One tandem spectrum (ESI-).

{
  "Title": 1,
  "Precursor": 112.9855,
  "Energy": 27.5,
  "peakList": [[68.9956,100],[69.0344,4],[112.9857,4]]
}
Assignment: Tentatively Trifluoroacetic acid, O=C(O)C(F)(F)F (C2HF3O2, [M-H]-). Likely class: Carboxylic acids and derivatives.
Assigned peaks: 112.9857: precursor | 68.9956: CF3- (loss of CO2)
Possible structures for C2HF3O2 [M-H]- (probability): Trifluoroacetic acid, O=C(O)C(F)(F)F (0.60) | 2,2-difluoro-2-hydroxyacetyl fluoride, O=C(F)C(O)(F)F (0.10) | 3,3,4-trifluorodioxetane, FC1OOC1(F)F (0.04) | none of these (0.26)

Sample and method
Species named by the depositors: Nerium oleander
Instrument: Q Exactive
Dataset: Reference metabolome of Nerium oleander, several tissues, redundant spectra removed
